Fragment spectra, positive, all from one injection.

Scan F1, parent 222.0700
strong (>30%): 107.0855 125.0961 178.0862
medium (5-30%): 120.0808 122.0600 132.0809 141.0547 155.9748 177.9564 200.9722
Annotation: Low-mass fragments fit 132.0809 C9H10N+, 120.0808 C8H10N+, 107.0855 C8H11+. Commonly read as 120.0808 (phenylalanine immonium), though other structures fit. Eluted at 29 s.

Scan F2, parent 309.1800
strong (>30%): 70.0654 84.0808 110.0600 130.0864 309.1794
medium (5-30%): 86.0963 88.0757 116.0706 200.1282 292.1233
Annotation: Tentative composition C16H25N2O4+. Eluted at 29 s.
Peaks:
- 309.1794 C16H25N2O4+ precursor
- 200.1282 C10H18NO3+ (loss of C6H7NO)
- 130.0864 C6H12NO2+ (loss of C10H13NO2)
- 116.0706 C5H10NO2+ (loss of C11H15NO2)
- 110.0600 C6H8NO+ (loss of C10H17NO3)
- 88.0757 C4H10NO+
- 86.0963 C5H12N+
- 84.0808 C5H10N+
- 70.0654 C4H8N+

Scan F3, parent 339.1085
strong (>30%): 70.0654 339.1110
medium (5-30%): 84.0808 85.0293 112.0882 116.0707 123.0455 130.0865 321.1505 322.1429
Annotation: Low-mass fragments fit 116.0707 C5H10NO2+, 85.0293 C4H5O2+, 84.0808 C5H10N+, 70.0654 C4H8N+. Commonly read as 84.0808 (lysine or pipecolate immonium), 70.0654 (proline immonium), though other structures fit. Formula candidates: C17H15N4O4+ (score 0.19, explains 89%). Eluted at 29 s.

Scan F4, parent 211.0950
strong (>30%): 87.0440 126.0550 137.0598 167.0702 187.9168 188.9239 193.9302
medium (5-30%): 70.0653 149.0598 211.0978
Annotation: Low-mass fragments fit 87.0440 C4H7O2+, 70.0653 C4H8N+. Commonly read as 70.0653 (proline immonium), though other structures fit. Eluted at 30 s.

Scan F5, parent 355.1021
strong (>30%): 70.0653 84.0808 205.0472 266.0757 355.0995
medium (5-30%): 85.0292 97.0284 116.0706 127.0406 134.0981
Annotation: Low-mass fragments fit 116.0706 C5H10NO2+, 85.0292 C4H5O2+, 84.0808 C5H10N+, 70.0653 C4H8N+. Commonly read as 84.0808 (lysine or pipecolate immonium), 70.0653 (proline immonium), though other structures fit. Eluted at 30 s.

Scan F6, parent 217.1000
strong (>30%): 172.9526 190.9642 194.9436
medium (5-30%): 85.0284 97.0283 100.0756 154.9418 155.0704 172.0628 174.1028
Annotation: Low-mass fragments fit 85.0284 C4H5O2+. Eluted at 31 s.

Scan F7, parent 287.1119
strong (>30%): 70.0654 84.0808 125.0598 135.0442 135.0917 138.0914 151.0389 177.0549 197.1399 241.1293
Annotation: Neutral losses: C6H10O5 to 125.0598. Low-mass fragments fit 84.0808 C5H10N+, 70.0654 C4H8N+. Commonly read as 84.0808 (lysine or pipecolate immonium), 70.0654 (proline immonium), though other structures fit. Eluted at 31 s.

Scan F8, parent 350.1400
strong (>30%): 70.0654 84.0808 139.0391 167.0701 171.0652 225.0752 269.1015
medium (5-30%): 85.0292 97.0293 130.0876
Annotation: Low-mass fragments fit 130.0876 C6H12NO2+, 97.0293 C5H5O2+, 85.0292 C4H5O2+, 84.0808 C5H10N+, 70.0654 C4H8N+. Commonly read as 84.0808 (lysine or pipecolate immonium), 70.0654 (proline immonium), though other structures fit. Formula candidates: C18H24NO4S+ (score 0.11, explains 94%). Eluted at 31 s.

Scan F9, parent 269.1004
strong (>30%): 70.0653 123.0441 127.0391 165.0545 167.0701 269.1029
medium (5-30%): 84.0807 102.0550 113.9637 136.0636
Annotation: Neutral losses: C6H10O4 to 123.0441. Low-mass fragments fit 102.0550 C4H8NO2+, 84.0807 C5H10N+, 70.0653 C4H8N+. Commonly read as 84.0807 (lysine or pipecolate immonium), 70.0653 (proline immonium), though other structures fit. Eluted at 32 s.

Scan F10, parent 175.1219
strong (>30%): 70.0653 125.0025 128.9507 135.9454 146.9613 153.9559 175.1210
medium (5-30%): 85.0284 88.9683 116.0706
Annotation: Low-mass fragments fit 116.0706 C5H10NO2+, 70.0653 C4H8N+. Commonly read as 70.0653 (proline immonium), though other structures fit. Eluted at 32 s.

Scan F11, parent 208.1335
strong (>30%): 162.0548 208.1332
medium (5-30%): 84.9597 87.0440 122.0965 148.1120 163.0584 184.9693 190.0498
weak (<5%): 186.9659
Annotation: Ion formula C12H18NO2+; adduct and structure open. A better scan would help confirm this. Much of the strong signal is not assigned to this ion. Eluted at 33 s.

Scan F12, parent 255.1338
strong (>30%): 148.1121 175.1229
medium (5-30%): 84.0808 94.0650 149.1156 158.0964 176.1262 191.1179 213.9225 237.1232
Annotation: Tentatively pyrraline, NC(CCCCn1c(C=O)ccc1CO)C(=O)O (C12H18N2O4, [M+H]+). Eluted at 33 s.
Structure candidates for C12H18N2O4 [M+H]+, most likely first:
- pyrraline, NC(CCCCn1c(C=O)ccc1CO)C(=O)O: 0.68
- NC(CCCCc1cc(CO)[nH]c1C=O)C(=O)O: 0.04
- other: 0.28
Peaks:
- 237.1232 C12H17N2O3+ (loss of H2O)
- 191.1179 C11H15N2O+ (loss of CH2O2 + H2O)
- 175.1229 C11H15N2+ (loss of CH4O4)
- 158.0964 C11H12N+ (loss of CH7NO4)
- 148.1121 C10H14N+ (loss of C2H5NO4)
- 94.0650 C6H8N+ (loss of C6H11NO4)
- 84.0808 C5H10N+ (loss of C7H9NO4)

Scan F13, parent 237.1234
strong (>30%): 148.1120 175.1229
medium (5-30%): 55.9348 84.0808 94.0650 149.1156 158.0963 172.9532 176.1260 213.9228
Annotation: Ion formula C12H17N2O3+; adduct and structure open. Eluted at 34 s.
Structure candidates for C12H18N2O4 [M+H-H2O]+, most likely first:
- pyrraline, NC(CCCCn1c(C=O)ccc1CO)C(=O)O: 0.25
- other: 0.75
Peaks:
- 175.1229 C11H15N2+ (loss of CH2O3)
- 158.0963 C11H12N+ (loss of CH5NO3)
- 148.1120 C10H14N+ (loss of C2H3NO3)
- 94.0650 C6H8N+ (loss of C6H9NO3)
- 84.0808 C5H10N+ (loss of C7H7NO3)

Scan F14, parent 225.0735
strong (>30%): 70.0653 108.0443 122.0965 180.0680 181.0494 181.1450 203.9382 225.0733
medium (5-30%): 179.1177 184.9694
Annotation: Low-mass fragments fit 70.0653 C4H8N+. Commonly read as 70.0653 (proline immonium), though other structures fit. Eluted at 34 s.

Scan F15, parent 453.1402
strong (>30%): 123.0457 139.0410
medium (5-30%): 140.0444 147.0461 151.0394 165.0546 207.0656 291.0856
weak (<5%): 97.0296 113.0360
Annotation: Tentative composition C21H25O11+. Another ion of the same compound would help confirm this. Much of the strong signal is not assigned to this ion. Eluted at 34 s.

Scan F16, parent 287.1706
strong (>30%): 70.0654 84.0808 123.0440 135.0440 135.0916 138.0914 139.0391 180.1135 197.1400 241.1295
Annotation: Neutral losses: C2H6O to 241.1295. Low-mass fragments fit 84.0808 C5H10N+, 70.0654 C4H8N+. Commonly read as 84.0808 (lysine or pipecolate immonium), 70.0654 (proline immonium), though other structures fit. Formula candidates: C12H23N4O4+ (score 0.14, explains 88%). Eluted at 35 s.

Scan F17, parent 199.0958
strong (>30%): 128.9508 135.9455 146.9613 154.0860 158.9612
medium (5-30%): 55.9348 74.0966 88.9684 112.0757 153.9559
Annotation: Ion formula C10H15O4+; adduct and structure open. A better scan would help confirm this. Much of the strong signal is not assigned to this ion. Eluted at 35 s.

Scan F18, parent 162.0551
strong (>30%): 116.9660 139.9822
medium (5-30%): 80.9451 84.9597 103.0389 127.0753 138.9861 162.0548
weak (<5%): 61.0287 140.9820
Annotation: Probably not a sample metabolite as such: magnesium adduct ion, MgC3H12N3OS+. Eluted at 35 s.

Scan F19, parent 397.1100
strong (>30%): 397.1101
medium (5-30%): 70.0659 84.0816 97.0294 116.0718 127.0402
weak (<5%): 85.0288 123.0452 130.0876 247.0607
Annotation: Low-mass fragments fit 130.0876 C6H12NO2+, 116.0718 C5H10NO2+, 97.0294 C5H5O2+, 85.0288 C4H5O2+, 84.0816 C5H10N+, 70.0659 C4H8N+. Commonly read as 84.0816 (lysine or pipecolate immonium), 70.0659 (proline immonium), though other structures fit. Eluted at 36 s.

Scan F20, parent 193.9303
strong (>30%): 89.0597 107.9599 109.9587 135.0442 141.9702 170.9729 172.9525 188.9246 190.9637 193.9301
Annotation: Reads as inorganic or metal-containing ion. Eluted at 36 s.

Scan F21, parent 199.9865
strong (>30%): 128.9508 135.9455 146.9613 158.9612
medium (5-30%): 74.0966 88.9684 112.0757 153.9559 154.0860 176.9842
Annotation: Reads as inorganic or metal-containing ion. Eluted at 37 s.

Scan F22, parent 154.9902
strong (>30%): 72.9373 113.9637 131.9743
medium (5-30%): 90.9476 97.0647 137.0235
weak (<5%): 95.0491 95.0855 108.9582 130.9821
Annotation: Reads as inorganic or metal-containing ion. Eluted at 37 s.

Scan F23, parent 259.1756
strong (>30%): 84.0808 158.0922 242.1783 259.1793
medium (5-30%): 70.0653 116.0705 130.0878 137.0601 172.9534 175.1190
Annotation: Low-mass fragments fit 116.0705 C5H10NO2+, 84.0808 C5H10N+, 70.0653 C4H8N+. Commonly read as 84.0808 (lysine or pipecolate immonium), 70.0653 (proline immonium), though other structures fit. Eluted at 38 s.

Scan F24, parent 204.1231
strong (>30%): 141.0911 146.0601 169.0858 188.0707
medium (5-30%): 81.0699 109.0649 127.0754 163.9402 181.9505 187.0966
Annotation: C9H18NO4+; most likely C9H14O4 as [M+NH4]+. No structure assigned. Much of the strong signal is not assigned to this ion. Eluted at 39 s.

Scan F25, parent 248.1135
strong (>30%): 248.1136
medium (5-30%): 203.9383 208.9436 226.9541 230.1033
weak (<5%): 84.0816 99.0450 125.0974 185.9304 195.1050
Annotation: Tentative composition C10H18NO6+. Another ion of the same compound would help confirm this. Eluted at 39 s.

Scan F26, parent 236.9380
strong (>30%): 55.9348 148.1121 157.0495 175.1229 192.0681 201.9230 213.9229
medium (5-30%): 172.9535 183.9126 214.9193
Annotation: Reads as inorganic or metal-containing ion. A better scan would help confirm this. Eluted at 39 s.

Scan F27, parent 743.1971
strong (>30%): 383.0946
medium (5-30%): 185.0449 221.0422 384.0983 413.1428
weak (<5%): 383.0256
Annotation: Tentative composition C30H40NaO20+. Eluted at 41 s.
Peaks:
- 221.0422 C9H10NaO5+
- 185.0449 C8H9O5+

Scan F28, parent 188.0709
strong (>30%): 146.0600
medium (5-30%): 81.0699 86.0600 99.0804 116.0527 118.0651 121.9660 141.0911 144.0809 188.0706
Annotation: Tentative composition C11H10NO2+. Eluted at 41 s.

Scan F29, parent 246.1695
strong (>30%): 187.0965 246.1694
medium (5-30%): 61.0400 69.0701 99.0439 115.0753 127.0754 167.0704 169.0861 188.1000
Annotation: Tentative composition C12H24NO4+. Eluted at 41 s.
Peaks:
- 246.1694 C12H24NO4+ precursor
- 187.0965 C9H15O4+ (loss of C3H9N)
- 169.0861 C9H13O3+ (loss of C3H11NO)
- 127.0754 C7H11O2+ (loss of C5H13NO2)
- 115.0753 C6H11O2+ (loss of C6H13NO2)
- 99.0439 C5H7O2+ (loss of C7H17NO2)
- 69.0701 C5H9+ (loss of C7H15NO4)

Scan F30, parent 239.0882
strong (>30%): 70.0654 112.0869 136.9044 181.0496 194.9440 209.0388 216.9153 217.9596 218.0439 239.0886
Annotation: Unassigned. Eluted at 42 s.

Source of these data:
Sample origin: Homo sapiens
Mass spectrometer: Q Exactive
Preparation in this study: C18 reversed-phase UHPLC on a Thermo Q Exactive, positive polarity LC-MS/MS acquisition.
Material: feces
Method: C18 RP-UHPLC, positive mode, Q Exactive
Dataset: ONR HumanStudy
